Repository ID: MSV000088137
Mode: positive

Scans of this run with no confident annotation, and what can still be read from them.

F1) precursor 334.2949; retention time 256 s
334.2950,100[C18H40NO4+ (precursor)] 298.7391,4 286.2743,7[C17H36NO2+ (CH4O2 lost)] 242.2480,29[C15H32NO+ (C3H8O3 lost)] 189.1280,4 123.0804,4[C8H11O+] 101.0598,5[C5H9O2+] 97.0647,8[C6H9O+] 90.9765,5 89.0596,3 88.0756,8[C4H10NO+] 86.0601,5[C4H8NO+] 58.0656,3[C3H8N+] 57.0703,5[C4H9+]
Tentative composition C18H40NO4+. Estimated probability 0.76.

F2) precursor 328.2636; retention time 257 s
328.2635,100[C22H34NO+ (precursor)] 293.2113,3 277.2166,2 275.1999,2 245.1730,2 244.1696,10[C16H22NO+ (C6H12 lost)] 190.1229,5[C12H16NO+] 176.1074,3[C11H14NO+] 151.1122,1[C10H15O+] 132.0809,2[C9H10N+] 123.0806,2[C8H11O+] 99.0440,1 95.0491,1[C6H7O+] 90.9766,2
Tentative composition C22H34NO+. Estimated probability 0.83.
Structure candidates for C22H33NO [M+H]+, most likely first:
  CCNC(=O)C=C(C)C=CC=C(C)C=CC1=C(C)CCCC1(C)C, p=0.14
  1-(4-hexoxyphenyl)-4-propylcyclohexane-1-carbonitrile, CCCCCCOc1ccc(C2(C#N)CCC(CCC)CC2)cc1, p=0.05
  CCC=CCC=CCC=CCCCCCCCc1ccc(C=O)[nH]1, p=0.04
  none of these, p=0.77

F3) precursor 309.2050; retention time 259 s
309.2038,100[C18H29O4+ (precursor)] 293.2132,33 291.1950,29[C18H27O3+ (H2O lost)] 275.2005,40 163.1118,23[C11H15O+] 133.1016,25[C10H13+] 123.0806,34[C8H11O+] 109.1012,31[C8H13+] 107.0855,31[C8H11+] 105.0703,24[C8H9+] 95.0856,31[C7H11+] 93.0699,29[C7H9+] 81.0700,37[C6H9+] 71.0494,24[C4H7O+]
Tentative composition C18H29O4+. Estimated probability 0.78.
